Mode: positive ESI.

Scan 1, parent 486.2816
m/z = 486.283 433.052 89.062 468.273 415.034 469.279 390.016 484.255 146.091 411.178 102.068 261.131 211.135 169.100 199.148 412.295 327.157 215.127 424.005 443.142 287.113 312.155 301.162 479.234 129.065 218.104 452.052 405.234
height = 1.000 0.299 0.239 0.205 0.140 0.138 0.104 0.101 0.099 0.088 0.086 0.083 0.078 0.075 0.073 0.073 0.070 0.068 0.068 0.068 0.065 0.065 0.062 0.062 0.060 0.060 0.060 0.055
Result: By mass alone: 169.100 C13H13+, 146.091 C5H12N3O2+. Formula: undetermined. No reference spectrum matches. RT 4.3 min.

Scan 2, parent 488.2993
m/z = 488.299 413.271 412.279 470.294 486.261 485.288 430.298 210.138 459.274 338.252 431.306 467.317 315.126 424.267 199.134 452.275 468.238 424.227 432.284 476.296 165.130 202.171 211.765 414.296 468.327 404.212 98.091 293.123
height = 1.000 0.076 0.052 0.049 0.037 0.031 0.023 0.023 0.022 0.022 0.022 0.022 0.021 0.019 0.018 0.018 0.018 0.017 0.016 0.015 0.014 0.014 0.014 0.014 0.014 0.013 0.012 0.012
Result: Ion formula C26H43NNaO6+; adduct and structure open. This scan alone may not settle the call. RT 4.4 min.

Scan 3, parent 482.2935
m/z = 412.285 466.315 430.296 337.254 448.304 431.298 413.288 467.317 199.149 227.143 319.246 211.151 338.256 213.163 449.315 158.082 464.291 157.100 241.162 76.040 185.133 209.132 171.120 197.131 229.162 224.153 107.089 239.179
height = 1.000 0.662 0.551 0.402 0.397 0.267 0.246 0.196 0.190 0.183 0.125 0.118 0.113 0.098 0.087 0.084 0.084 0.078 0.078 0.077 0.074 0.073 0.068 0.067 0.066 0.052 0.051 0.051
annotation = - - - - [C26H42NO5+ (H2S lost)] - - - - [C16H19O+] - [C13H23S+] - [C16H21+] - - - [C12H13+] [C14H25OS+] [C2H6NO2+] [C14H17+] [C16H17+] [C10H19S+] - [C13H25OS+] - - [C18H23+]
Result: Ion formula probably C26H44NO5S+. Estimated probability 0.58. RT 4.4 min.
Possible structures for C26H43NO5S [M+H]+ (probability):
CC(CCC(=O)NCC(=O)S)C1CCC2C3C(O)CC4CC(O)CCC4(C)C3CC(O)C12C, p=0.08
CC(CCC(=O)NCC(=O)O)C1CCC2C3C(O)CC4CC(S)CCC4(C)C3CC(O)C12C (in silico), p=0.03
not listed, p=0.89

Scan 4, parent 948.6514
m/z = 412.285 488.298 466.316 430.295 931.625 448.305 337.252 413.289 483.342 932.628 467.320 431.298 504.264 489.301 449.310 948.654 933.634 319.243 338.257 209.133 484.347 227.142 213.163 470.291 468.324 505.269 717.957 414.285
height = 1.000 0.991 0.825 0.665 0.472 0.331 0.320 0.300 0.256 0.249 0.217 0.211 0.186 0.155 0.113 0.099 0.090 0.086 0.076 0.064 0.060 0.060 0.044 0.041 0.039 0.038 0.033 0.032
annotation = [C26H38NO3+] - [C26H44NO6+] [C26H40NO4+] [C52H87N2O12+ (NH3 lost)] [C26H42NO5+] [C24H33O+] - [C26H47N2O6+] [C52H88N2O12+•] - - [C33H34N3O2+] - - [precursor] - [C24H31+] - [C16H17+] - [C16H19O+] [C16H21+] [C28H40NO5+] - - - -
Result: [2M+NH4]+ of C26H43NO6; a weak lead is glycocholic acid, CC(CCC(=O)NCC(=O)O)C1CCC2C3C(O)CC4CC(O)CCC4(C)C3CC(O)C12C or something close to it. Another ion of the same compound would help confirm this. Estimated probability 0.51. RT 4.4 min.

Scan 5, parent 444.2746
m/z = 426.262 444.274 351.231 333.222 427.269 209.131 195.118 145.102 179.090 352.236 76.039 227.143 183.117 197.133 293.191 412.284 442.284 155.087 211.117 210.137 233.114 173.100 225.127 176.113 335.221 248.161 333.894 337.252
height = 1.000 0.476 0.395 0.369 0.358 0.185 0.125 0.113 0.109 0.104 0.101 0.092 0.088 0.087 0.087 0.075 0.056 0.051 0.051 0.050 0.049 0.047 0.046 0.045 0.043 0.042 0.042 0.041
annotation = [C26H36NO4+ (H2O lost)] [precursor] [C24H31O2+ (C2H7NO3 lost)] [C24H29O+] [C26H37NO4+•] [C16H17+] - [C11H13+] [C7H15O5+] - [C2H6NO2+] [C16H19O+] [C14H15+] [C15H17+] - - - - - - - - [C16H17O+] - [C20H31O4+] - - [C24H33O+]
Result: C26H38NO5+; most likely C26H37NO5 as [M+H]+. No structure assigned. Class: Steroids and steroid derivatives. Estimated probability 0.71. RT 4.4 min.

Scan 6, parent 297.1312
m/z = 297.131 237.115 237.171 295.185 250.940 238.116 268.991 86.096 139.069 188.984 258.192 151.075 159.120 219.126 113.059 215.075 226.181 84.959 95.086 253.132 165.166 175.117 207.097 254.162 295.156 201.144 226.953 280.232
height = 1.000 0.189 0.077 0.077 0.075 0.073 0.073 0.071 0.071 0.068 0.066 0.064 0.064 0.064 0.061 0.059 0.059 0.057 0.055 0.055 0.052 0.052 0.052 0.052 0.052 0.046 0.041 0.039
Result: By mass alone: 95.086 C7H11+, 86.096 C5H12N+. Often a marker: 86.096 (leucine or isoleucine immonium); isomers are possible. Formula: undetermined. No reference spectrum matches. RT 4.5 min.

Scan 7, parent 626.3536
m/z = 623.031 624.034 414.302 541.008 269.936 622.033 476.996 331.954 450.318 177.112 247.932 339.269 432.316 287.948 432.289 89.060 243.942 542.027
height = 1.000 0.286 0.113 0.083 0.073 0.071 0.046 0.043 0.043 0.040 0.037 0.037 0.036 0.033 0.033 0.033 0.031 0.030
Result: C32H52NO11+; most likely C32H51NO11 as [M+H]+. No structure assigned. Some main peaks are unassigned, so the spectrum may be mixed. RT 4.5 min.

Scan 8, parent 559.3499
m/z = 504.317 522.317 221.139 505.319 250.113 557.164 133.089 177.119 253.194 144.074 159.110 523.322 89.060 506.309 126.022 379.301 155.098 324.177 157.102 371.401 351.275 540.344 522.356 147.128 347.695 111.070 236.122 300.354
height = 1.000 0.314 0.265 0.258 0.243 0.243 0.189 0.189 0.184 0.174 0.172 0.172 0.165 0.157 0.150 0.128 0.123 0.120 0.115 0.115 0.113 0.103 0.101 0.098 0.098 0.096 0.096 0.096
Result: By mass alone: 157.102 C12H13+, 89.060 C4H9O2+. Often a marker: 89.060 (polyethylene glycol unit); isomers are possible. Formula: undetermined. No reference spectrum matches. RT 4.5 min.

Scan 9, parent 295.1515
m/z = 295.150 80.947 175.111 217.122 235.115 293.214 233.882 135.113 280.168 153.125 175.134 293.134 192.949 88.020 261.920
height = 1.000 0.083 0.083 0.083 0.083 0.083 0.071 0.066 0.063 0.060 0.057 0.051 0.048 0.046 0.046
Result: Ion formula probably C14H24NaO5+. This scan alone may not settle the call. RT 4.5 min.

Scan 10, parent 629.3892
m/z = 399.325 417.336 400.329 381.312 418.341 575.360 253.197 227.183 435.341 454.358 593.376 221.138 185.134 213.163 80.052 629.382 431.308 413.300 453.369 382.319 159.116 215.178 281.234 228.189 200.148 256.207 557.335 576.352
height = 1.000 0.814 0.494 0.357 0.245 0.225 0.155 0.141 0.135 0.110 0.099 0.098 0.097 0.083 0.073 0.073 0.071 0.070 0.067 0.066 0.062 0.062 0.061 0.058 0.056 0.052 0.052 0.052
annotation = [C27H43O2+] [C27H45O3+] - - - [C33H51O8+ (3 H2O lost)] - - - - - [C10H21O5+] - [C16H21+] - [precursor] - - - - [C12H15+] [C16H23+] - - - - - -
Result: C33H57O11+; most likely C33H56O11 as [M+H]+. No structure assigned. Class: Steroids and steroid derivatives. Estimated probability 0.83. RT 4.5 min.

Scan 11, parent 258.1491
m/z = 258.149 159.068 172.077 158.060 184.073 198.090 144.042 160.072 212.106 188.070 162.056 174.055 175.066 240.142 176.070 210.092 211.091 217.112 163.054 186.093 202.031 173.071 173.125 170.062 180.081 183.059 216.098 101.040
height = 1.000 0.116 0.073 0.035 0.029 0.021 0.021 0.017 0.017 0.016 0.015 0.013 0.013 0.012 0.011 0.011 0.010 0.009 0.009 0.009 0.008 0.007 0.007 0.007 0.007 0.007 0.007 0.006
annotation = [precursor] [C10H9NO+•] - [C10H8NO+] - [C13H12NO+ (C3H8O lost)] - - [C14H14NO+ (C2H6O lost)] [C11H10NO2+ (C5H10 lost)] - [C10H8NO2+ (C6H12 lost)] - - [C10H10NO2+ (C6H10 lost)] [C14H12NO+ (C2H8O lost)] - - [C13H7+ (C3H13NO2 lost)] - - - - - [C13H10N+ (C3H10O2 lost)] - - -
Result: C16H20NO2+; most likely C16H19NO2 as [M+H]+. No structure assigned. Class: Quinolines and derivatives. This scan alone may not settle the call. Estimated probability 0.90. RT 4.5 min.
Possible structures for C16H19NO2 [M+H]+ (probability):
CCCCCC=Cc1cc(=O)c2ccccc2n1O (in silico), p=0.14
3-[(E)-hept-2-enyl]-1-hydroxyquinolin-4-one, CCCCC=CCc1cn(O)c2ccccc2c1=O, p=0.06
not listed, p=0.80

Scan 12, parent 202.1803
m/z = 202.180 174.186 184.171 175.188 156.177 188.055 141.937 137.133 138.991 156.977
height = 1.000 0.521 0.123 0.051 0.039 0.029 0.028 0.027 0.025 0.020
annotation = [precursor] [C10H24NO+ (CO lost)] - - - - - [C10H17+ (CH7NO2 lost)] - -
Result: C11H24NO2+; most likely C11H23NO2 as [M+H]+. No structure assigned. This scan alone may not settle the call. Estimated probability 0.82. RT 4.6 min.

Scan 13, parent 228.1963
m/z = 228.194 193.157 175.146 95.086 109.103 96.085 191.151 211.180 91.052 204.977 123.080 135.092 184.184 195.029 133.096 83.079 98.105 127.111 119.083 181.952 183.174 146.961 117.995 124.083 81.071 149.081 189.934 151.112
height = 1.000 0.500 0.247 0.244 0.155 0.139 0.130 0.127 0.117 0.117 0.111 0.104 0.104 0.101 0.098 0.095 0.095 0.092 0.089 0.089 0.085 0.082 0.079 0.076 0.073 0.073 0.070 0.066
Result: Mass differences fit CH3NO to 183.174. By mass alone: 95.086 C7H11+. Formula: undetermined. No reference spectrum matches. RT 4.6 min.

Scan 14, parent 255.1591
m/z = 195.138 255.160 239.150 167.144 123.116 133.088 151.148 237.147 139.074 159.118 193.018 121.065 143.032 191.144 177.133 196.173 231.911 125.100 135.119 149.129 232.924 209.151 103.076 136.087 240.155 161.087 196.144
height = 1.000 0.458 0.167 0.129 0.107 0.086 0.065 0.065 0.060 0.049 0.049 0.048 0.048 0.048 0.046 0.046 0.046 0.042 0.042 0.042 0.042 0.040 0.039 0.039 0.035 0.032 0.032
annotation = [C12H19O2+ (C2H4O2 lost)] [precursor] - - [C9H15+] - [C11H19+] [C14H21O3+ (H2O lost)] - - - [C8H9O+] - - - - - - - - - - - - - - -
Result: C14H23O4+; most likely C14H22O4 as [M+H]+. No structure assigned. Estimated probability 0.81. RT 4.6 min.

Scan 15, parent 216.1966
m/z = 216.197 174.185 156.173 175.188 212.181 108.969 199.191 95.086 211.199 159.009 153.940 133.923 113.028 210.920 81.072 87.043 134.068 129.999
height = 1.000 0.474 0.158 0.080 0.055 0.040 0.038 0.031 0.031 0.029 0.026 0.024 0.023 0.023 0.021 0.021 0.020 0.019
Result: Mass differences fit C2H2O to 174.185. By mass alone: 174.185 C10H24NO+. Formula: undetermined. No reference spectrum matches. RT 4.6 min.

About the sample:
Source: Homo sapiens
Acquired on: maXis impact HD
This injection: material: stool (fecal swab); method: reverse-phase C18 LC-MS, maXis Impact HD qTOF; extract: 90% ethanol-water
Title: American Gut Phase 1 - Metabolomics
